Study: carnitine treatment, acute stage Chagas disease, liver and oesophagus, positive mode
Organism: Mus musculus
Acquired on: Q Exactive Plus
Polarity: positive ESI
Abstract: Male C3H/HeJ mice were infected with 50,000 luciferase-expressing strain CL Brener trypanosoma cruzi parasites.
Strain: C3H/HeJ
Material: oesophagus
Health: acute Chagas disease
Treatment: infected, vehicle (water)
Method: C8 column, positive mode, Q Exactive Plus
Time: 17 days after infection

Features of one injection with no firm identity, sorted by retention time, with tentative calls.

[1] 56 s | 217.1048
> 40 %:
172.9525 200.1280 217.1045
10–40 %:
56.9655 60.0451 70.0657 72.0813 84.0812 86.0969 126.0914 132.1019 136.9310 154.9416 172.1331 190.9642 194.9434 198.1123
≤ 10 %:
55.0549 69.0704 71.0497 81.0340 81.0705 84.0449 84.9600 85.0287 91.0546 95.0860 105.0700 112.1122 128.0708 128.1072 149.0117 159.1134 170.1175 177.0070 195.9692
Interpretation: Reads as inorganic or metal-containing ion. A better scan would help confirm this. Confidence 0.78.

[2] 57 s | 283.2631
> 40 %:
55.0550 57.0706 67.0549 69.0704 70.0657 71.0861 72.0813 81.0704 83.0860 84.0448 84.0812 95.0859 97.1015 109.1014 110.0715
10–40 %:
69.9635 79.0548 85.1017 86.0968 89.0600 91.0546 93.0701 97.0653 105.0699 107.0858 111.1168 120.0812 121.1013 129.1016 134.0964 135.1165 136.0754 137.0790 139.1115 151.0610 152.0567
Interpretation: Fragments with one fitting formula: 111.1168 C8H15+, 109.1014 C8H13+, 97.1015 C7H13+, 97.0653 C6H9O+, 95.0859 C7H11+, 89.0600 C4H9O2+, 85.1017 C6H13+, 83.0860 C6H11+, 81.0704 C6H9+, 79.0548 C6H7+, 72.0813 C4H10N+, 71.0861 C5H11+, 70.0657 C4H8N+, 69.0704 C5H9+, 67.0549 C5H7+, 57.0706 C4H9+, 55.0550 C4H7+.

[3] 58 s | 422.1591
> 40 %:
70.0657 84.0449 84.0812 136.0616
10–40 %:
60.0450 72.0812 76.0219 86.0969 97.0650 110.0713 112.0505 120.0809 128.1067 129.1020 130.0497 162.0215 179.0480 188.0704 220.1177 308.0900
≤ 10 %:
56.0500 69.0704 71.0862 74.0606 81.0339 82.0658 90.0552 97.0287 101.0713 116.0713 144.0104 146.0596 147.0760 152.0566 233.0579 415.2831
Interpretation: Likely formula C16H27N3O8S ([M+H]+, ion C16H28N3O8S+). Class: Carboxylic acids and derivatives. A better scan would help confirm this. Confidence 0.77.
Peaks: m/z 56.0500 C3H6N+ | m/z 60.0450 C2H6NO+ | m/z 69.0704 C5H9+ | m/z 70.0657 C4H8N+ | m/z 71.0862 C5H11+ | m/z 72.0812 C4H10N+ | m/z 74.0606 C3H8NO+ | m/z 76.0219 C2H6NS+ | m/z 81.0339 C5H5O+ | m/z 82.0658 C5H8N+ | m/z 84.0449 C4H6NO+ | m/z 84.0812 C5H10N+ | m/z 86.0969 C5H12N+ | m/z 90.0552 C3H8NO2+ | m/z 97.0287 C5H5O2+ | m/z 97.0650 C6H9O+ | m/z 101.0713 C4H9N2O+ | m/z 110.0713 C5H8N3+ | m/z 112.0505 C4H6N3O+ | m/z 116.0713 C5H10NO2+ | m/z 120.0809 C8H10N+ | m/z 128.1067 C7H14NO+ | m/z 129.1020 C6H13N2O+ | m/z 130.0497 C5H8NO3+ | m/z 136.0616 C4H10NO4+ | m/z 146.0596 C9H8NO+ | m/z 147.0760 C5H11N2O3+ | m/z 152.0566 C4H10NO5+ | m/z 188.0704 C11H10NO2+ | m/z 220.1177 C9H18NO5+ | m/z 308.0900 C10H18N3O6S+

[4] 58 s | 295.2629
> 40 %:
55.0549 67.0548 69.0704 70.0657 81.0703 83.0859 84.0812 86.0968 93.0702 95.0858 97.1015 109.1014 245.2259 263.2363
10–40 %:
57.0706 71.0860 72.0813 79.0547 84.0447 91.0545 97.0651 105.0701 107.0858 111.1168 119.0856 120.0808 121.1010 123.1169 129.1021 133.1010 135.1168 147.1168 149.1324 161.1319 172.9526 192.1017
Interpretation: Fragments with one fitting formula: 149.1324 C11H17+, 135.1168 C10H15+, 123.1169 C9H15+, 121.1010 C9H13+, 111.1168 C8H15+, 109.1014 C8H13+, 107.0858 C8H11+, 97.1015 C7H13+, 97.0651 C6H9O+, 95.0858 C7H11+, 93.0702 C7H9+, 91.0545 C7H7+, 86.0968 C5H12N+, 84.0812 C5H10N+, 84.0447 C4H6NO+, 83.0859 C6H11+, 81.0703 C6H9+, 79.0547 C6H7+, 72.0813 C4H10N+, 71.0860 C5H11+, 70.0657 C4H8N+, 69.0704 C5H9+, 67.0548 C5H7+, 57.0706 C4H9+, 55.0549 C4H7+.

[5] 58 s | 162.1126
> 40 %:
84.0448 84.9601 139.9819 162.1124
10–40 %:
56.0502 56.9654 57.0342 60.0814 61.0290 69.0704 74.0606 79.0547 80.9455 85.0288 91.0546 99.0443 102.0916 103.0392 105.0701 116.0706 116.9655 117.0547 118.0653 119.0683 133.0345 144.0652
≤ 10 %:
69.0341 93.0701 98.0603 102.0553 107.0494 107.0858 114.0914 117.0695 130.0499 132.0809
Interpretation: Tentative composition C7H16NO3+. Confidence 0.71.
Peaks: m/z 56.0502 C3H6N+ | m/z 57.0342 C3H5O+ | m/z 60.0814 C3H10N+ | m/z 61.0290 C2H5O2+ | m/z 69.0341 C4H5O+ (loss of C3H11NO2) | m/z 69.0704 C5H9+ (loss of C2H7NO3) | m/z 74.0606 C3H8NO+ (loss of C4H8O2) | m/z 79.0547 C6H7+ (loss of CH9NO3) | m/z 84.0448 C4H6NO+ (loss of C3H10O2) | m/z 85.0288 C4H5O2+ (loss of C3H11NO) | m/z 91.0546 C7H7+ (loss of H9NO3) | m/z 98.0603 C5H8NO+ (loss of C2H8O2) | m/z 99.0443 C5H7O2+ (loss of C2H9NO) | m/z 102.0553 C4H8NO2+ (loss of C3H8O) | m/z 102.0916 C5H12NO+ (loss of C2H4O2) | m/z 103.0392 C4H7O3+ (loss of C3H9N) | m/z 114.0914 C6H12NO+ (loss of CH4O2) | m/z 116.0706 C5H10NO2+ (loss of C2H6O) | m/z 117.0547 C5H9O3+ (loss of C2H7N) | m/z 162.1124 precursor

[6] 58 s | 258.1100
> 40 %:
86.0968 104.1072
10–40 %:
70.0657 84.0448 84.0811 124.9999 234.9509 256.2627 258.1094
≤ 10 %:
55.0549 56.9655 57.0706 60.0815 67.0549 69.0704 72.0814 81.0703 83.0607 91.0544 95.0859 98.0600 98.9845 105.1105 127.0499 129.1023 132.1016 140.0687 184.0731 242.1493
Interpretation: Fragments with one fitting formula: 127.0499 C5H7N2O2+, 104.1072 C5H14NO+, 95.0859 C7H11+, 86.0968 C5H12N+, 84.0811 C5H10N+, 84.0448 C4H6NO+, 83.0607 C4H7N2+, 81.0703 C6H9+, 72.0814 C4H10N+, 70.0657 C4H8N+, 69.0704 C5H9+, 67.0549 C5H7+, 60.0815 C3H10N+, 57.0706 C4H9+, 55.0549 C4H7+. Candidate ion formulas, none certain: C8H21NO6P+ (score 0.49, explains 74%). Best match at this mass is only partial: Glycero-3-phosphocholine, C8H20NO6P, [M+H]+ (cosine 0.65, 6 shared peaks).

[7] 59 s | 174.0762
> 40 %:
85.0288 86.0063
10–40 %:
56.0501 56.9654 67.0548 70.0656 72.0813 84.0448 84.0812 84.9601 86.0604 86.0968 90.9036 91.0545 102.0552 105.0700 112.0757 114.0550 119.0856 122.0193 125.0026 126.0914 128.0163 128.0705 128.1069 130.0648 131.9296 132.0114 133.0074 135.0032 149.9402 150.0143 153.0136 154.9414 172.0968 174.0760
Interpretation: The ion is C7H12NO4+. A better scan would help confirm this.

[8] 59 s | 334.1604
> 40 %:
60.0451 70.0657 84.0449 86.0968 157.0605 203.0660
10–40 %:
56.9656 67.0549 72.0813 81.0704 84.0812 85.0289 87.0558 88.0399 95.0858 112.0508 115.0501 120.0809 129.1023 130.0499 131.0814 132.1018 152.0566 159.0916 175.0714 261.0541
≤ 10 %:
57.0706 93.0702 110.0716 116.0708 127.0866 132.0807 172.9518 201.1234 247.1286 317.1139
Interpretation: Likely formula C13H23N3O7 ([M+H]+, ion C13H24N3O7+). Class: Polypeptides. Confidence 0.98.
Peaks: m/z 57.0706 C4H9+ | m/z 60.0451 C2H6NO+ | m/z 67.0549 C5H7+ | m/z 70.0657 C4H8N+ | m/z 72.0813 C4H10N+ | m/z 81.0704 C6H9+ | m/z 84.0449 C4H6NO+ | m/z 84.0812 C5H10N+ | m/z 85.0289 C4H5O2+ | m/z 86.0968 C5H12N+ | m/z 87.0558 C3H7N2O+ | m/z 88.0399 C3H6NO2+ | m/z 93.0702 C7H9+ | m/z 95.0858 C7H11+ | m/z 110.0716 C5H8N3+ | m/z 112.0508 C4H6N3O+ | m/z 115.0501 C4H7N2O2+ | m/z 116.0708 C5H10NO2+ | m/z 120.0809 C8H10N+ | m/z 127.0866 C6H11N2O+ | m/z 129.1023 C6H13N2O+ | m/z 130.0499 C5H8NO3+ | m/z 131.0814 C5H11N2O2+ | m/z 132.0807 C9H10N+ | m/z 132.1018 C6H14NO2+ | m/z 152.0566 C4H10NO5+ | m/z 157.0605 C6H9N2O3+ | m/z 159.0916 C10H11N2+ | m/z 175.0714 C6H11N2O4+ | m/z 201.1234 C9H17N2O3+ | m/z 203.0660 C7H11N2O5+ | m/z 247.1286 C10H19N2O5+ (loss of C3H5NO2)
Possible structures for C13H23N3O7 [M+H]+ (probability): Ser-Asp-Ile, CCC(C)C(NC(=O)C(CC(=O)O)NC(=O)C(N)CO)C(=O)O, p=0.28 | Ser-Asp-Leu, CC(C)CC(NC(=O)C(CC(=O)O)NC(=O)C(N)CO)C(=O)O, p=0.04 | none of these, p=0.68

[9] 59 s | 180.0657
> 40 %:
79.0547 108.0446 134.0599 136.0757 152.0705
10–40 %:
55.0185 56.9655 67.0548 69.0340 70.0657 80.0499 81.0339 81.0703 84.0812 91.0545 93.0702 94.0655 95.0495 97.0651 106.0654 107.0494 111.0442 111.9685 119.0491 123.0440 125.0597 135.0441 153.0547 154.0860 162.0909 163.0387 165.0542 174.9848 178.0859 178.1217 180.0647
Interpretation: The ion is C9H10NO3+. A better scan would help confirm this. Confidence 0.93.
Peaks: m/z 55.0185 C3H3O+ | m/z 67.0548 C5H7+ | m/z 69.0340 C4H5O+ | m/z 79.0547 C6H7+ | m/z 80.0499 C5H6N+ | m/z 81.0339 C5H5O+ (loss of C4H5NO2) | m/z 81.0703 C6H9+ (loss of C3HNO3) | m/z 91.0545 C7H7+ (loss of C2H3NO3) | m/z 93.0702 C7H9+ (loss of C2HNO3) | m/z 94.0655 C6H8N+ (loss of C3H2O3) | m/z 95.0495 C6H7O+ (loss of C3H3NO2) | m/z 97.0651 C6H9O+ (loss of C3HNO2) | m/z 106.0654 C7H8N+ (loss of C2H2O3) | m/z 107.0494 C7H7O+ (loss of C2H3NO2) | m/z 108.0446 C6H6NO+ (loss of C3H4O2) | m/z 111.0442 C6H7O2+ (loss of C3H3NO) | m/z 119.0491 C8H7O+ (loss of CH3NO2) | m/z 123.0440 C7H7O2+ (loss of C2H3NO) | m/z 125.0597 C7H9O2+ (loss of C2HNO) | m/z 134.0599 C8H8NO+ (loss of CH2O2) | m/z 135.0441 C8H7O2+ (loss of CH3NO) | m/z 136.0757 C8H10NO+ (loss of CO2) | m/z 152.0705 C8H10NO2+ (loss of CO) | m/z 153.0547 C8H9O3+ (loss of HCN) | m/z 163.0387 C9H7O3+ (loss of NH3) | m/z 180.0647 precursor
Possible structures (probability): dopa, NC(Cc1ccc(O)c(O)c1)C(=O)O as [M+H-H2O]+, p=0.30 | Erbstatin, O=CNC=Cc1cc(O)ccc1O as [M+H]+, p=0.07 | none of these, p=0.63

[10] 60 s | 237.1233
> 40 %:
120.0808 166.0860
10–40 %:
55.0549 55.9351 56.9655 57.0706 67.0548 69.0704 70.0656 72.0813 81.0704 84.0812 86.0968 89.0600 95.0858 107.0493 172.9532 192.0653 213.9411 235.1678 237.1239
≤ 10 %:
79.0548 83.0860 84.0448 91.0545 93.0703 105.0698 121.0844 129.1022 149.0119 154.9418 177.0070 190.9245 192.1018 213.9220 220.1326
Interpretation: Tentatively Ala-phe, CC(N)C(=O)NC(Cc1ccccc1)C(=O)O or a related isomer (C12H16N2O3, [M+H]+). Class: Carboxylic acids and derivatives. Confidence 0.50.
Peaks: m/z 55.0549 C4H7+ | m/z 57.0706 C4H9+ | m/z 67.0548 C5H7+ | m/z 69.0704 C5H9+ | m/z 70.0656 C4H8N+ | m/z 72.0813 C4H10N+ | m/z 79.0548 C6H7+ | m/z 81.0704 C6H9+ | m/z 83.0860 C6H11+ | m/z 84.0448 C4H6NO+ | m/z 84.0812 C5H10N+ | m/z 86.0968 C5H12N+ | m/z 91.0545 C7H7+ | m/z 93.0703 C7H9+ | m/z 95.0858 C7H11+ | m/z 105.0698 C8H9+ | m/z 107.0493 C7H7O+ | m/z 120.0808 C8H10N+ | m/z 129.1022 C6H13N2O+ | m/z 166.0860 C9H12NO2+ (loss of C3H5NO) | m/z 192.0653 C10H10NO3+ (loss of C2H7N) | m/z 192.1018 C11H14NO2+ (loss of CH3NO) | m/z 237.1239 precursor
Possible structures for C12H16N2O3 [M+H]+ (probability): Ala-phe, CC(N)C(=O)NC(Cc1ccccc1)C(=O)O, p=0.40 | none of these, p=0.60

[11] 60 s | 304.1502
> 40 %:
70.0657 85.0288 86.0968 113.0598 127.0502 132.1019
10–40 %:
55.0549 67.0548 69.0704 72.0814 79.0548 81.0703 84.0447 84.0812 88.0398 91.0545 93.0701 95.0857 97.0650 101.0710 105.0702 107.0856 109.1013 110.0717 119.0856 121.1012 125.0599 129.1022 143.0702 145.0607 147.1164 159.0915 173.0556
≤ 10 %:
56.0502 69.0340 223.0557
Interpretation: Likely formula C12H21N3O6 ([M+H]+, ion C12H22N3O6+). A better scan would help confirm this. Confidence 0.87.
Peaks: m/z 55.0549 C4H7+ | m/z 56.0502 C3H6N+ | m/z 67.0548 C5H7+ | m/z 69.0340 C4H5O+ | m/z 69.0704 C5H9+ | m/z 70.0657 C4H8N+ | m/z 72.0814 C4H10N+ | m/z 79.0548 C6H7+ | m/z 81.0703 C6H9+ | m/z 84.0447 C4H6NO+ | m/z 84.0812 C5H10N+ | m/z 85.0288 C4H5O2+ | m/z 86.0968 C5H12N+ | m/z 88.0398 C3H6NO2+ | m/z 91.0545 C7H7+ | m/z 93.0701 C7H9+ | m/z 95.0857 C7H11+ | m/z 97.0650 C6H9O+ | m/z 101.0710 C4H9N2O+ | m/z 105.0702 C8H9+ | m/z 107.0856 C8H11+ | m/z 109.1013 C8H13+ | m/z 110.0717 C5H8N3+ | m/z 113.0598 C6H9O2+ | m/z 119.0856 C9H11+ | m/z 121.1012 C9H13+ | m/z 125.0599 C7H9O2+ | m/z 127.0502 C5H7N2O2+ | m/z 129.1022 C6H13N2O+ | m/z 132.1019 C6H14NO2+ | m/z 143.0702 C7H11O3+ | m/z 145.0607 C5H9N2O3+ | m/z 147.1164 C11H15+ | m/z 159.0915 C10H11N2+ | m/z 173.0556 C6H9N2O4+
Possible structures for C12H21N3O6 [M+H]+ (probability): Gly-Asp-Ile, CCC(C)C(NC(=O)C(CC(=O)O)NC(=O)CN)C(=O)O, p=0.07 | Gly-Asp-Leu, CC(C)CC(NC(=O)C(CC(=O)O)NC(=O)CN)C(=O)O, p=0.04 | none of these, p=0.89

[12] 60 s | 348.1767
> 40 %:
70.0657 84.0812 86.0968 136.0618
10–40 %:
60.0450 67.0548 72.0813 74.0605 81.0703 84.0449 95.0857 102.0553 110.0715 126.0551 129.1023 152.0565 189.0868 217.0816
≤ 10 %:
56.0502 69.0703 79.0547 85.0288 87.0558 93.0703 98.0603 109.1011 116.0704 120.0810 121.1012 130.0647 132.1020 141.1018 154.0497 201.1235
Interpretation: Likely formula C14H25N3O7 ([M+H]+, ion C14H26N3O7+). Confidence 0.85.
Peaks: m/z 56.0502 C3H6N+ | m/z 60.0450 C2H6NO+ | m/z 67.0548 C5H7+ | m/z 69.0703 C5H9+ | m/z 70.0657 C4H8N+ | m/z 72.0813 C4H10N+ | m/z 74.0605 C3H8NO+ | m/z 79.0547 C6H7+ | m/z 81.0703 C6H9+ | m/z 84.0449 C4H6NO+ | m/z 84.0812 C5H10N+ | m/z 85.0288 C4H5O2+ | m/z 86.0968 C5H12N+ | m/z 87.0558 C3H7N2O+ | m/z 93.0703 C7H9+ | m/z 95.0857 C7H11+ | m/z 98.0603 C5H8NO+ | m/z 102.0553 C4H8NO2+ | m/z 109.1011 C8H13+ | m/z 110.0715 C5H8N3+ | m/z 116.0704 C5H10NO2+ | m/z 120.0810 C8H10N+ | m/z 121.1012 C9H13+ | m/z 126.0551 C6H8NO2+ | m/z 129.1023 C6H13N2O+ | m/z 130.0647 C9H8N+ | m/z 132.1020 C6H14NO2+ | m/z 141.1018 C7H13N2O+ | m/z 152.0565 C4H10NO5+ | m/z 154.0497 C7H8NO3+ | m/z 189.0868 C7H13N2O4+ | m/z 201.1235 C9H17N2O3+ | m/z 217.0816 C8H13N2O5+
Possible structures for C14H25N3O7 [M+H]+ (probability): Thr-Asp-Leu, CC(C)CC(NC(=O)C(CC(=O)O)NC(=O)C(N)C(C)O)C(=O)O, p=0.08 | Thr-Asp-Ile, CCC(C)C(NC(=O)C(CC(=O)O)NC(=O)C(N)C(C)O)C(=O)O, p=0.05 | Ser-Glu-Leu, CC(C)CC(NC(=O)C(CCC(=O)O)NC(=O)C(N)CO)C(=O)O, p=0.05 | none of these, p=0.82

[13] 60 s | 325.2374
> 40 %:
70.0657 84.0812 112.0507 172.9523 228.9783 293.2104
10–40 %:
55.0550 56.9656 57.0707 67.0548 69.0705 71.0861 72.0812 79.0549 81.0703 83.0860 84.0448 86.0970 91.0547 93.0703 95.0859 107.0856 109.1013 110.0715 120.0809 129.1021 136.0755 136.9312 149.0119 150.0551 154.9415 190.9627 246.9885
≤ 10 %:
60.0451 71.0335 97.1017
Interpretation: Fragments with one fitting formula: 120.0809 C8H10N+, 112.0507 C4H6N3O+, 110.0715 C5H8N3+, 109.1013 C8H13+, 107.0856 C8H11+, 97.1017 C7H13+, 95.0859 C7H11+, 93.0703 C7H9+, 91.0547 C7H7+, 86.0970 C5H12N+, 84.0812 C5H10N+, 84.0448 C4H6NO+, 83.0860 C6H11+, 81.0703 C6H9+, 79.0549 C6H7+, 72.0812 C4H10N+, 71.0861 C5H11+, 70.0657 C4H8N+, 69.0705 C5H9+, 67.0548 C5H7+, 60.0451 C2H6NO+, 57.0707 C4H9+, 55.0550 C4H7+.

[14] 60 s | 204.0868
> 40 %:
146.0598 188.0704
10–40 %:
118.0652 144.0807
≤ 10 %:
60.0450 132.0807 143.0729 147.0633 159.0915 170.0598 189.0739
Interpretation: Tentative composition C8H14NO5+. A better scan would help confirm this. Some main peaks are unassigned, so the spectrum may be mixed.

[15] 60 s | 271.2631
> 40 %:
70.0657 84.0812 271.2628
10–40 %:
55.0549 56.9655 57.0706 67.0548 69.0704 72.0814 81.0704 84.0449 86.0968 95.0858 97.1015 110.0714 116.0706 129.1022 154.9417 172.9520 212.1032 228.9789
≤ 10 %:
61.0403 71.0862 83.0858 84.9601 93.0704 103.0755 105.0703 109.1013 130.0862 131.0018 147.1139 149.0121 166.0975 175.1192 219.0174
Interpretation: Fragments with one fitting formula: 103.0755 C5H11O2+, 97.1015 C7H13+, 83.0858 C6H11+, 71.0862 C5H11+, 70.0657 C4H8N+, 69.0704 C5H9+, 67.0548 C5H7+, 57.0706 C4H9+, 55.0549 C4H7+.

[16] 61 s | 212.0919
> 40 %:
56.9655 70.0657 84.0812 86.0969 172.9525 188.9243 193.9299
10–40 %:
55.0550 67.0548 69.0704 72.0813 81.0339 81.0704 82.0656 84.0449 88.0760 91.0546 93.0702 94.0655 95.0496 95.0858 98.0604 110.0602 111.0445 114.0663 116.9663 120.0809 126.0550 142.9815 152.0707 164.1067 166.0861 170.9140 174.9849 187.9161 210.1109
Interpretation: Tentative composition C10H14NO4+. Confidence 0.76.
Peaks: m/z 55.0550 C4H7+ | m/z 67.0548 C5H7+ | m/z 69.0704 C5H9+ | m/z 70.0657 C4H8N+ | m/z 72.0813 C4H10N+ | m/z 81.0339 C5H5O+ | m/z 81.0704 C6H9+ | m/z 82.0656 C5H8N+ | m/z 84.0449 C4H6NO+ | m/z 84.0812 C5H10N+ | m/z 88.0760 C4H10NO+ | m/z 91.0546 C7H7+ | m/z 93.0702 C7H9+ | m/z 94.0655 C6H8N+ | m/z 95.0496 C6H7O+ | m/z 95.0858 C7H11+ | m/z 98.0604 C5H8NO+ | m/z 110.0602 C6H8NO+ | m/z 111.0445 C6H7O2+ | m/z 120.0809 C8H10N+ (loss of C2H4O4) | m/z 126.0550 C6H8NO2+ (loss of C4H6O2) | m/z 152.0707 C8H10NO2+ (loss of C2H4O2) | m/z 166.0861 C9H12NO2+ (loss of CH2O2)
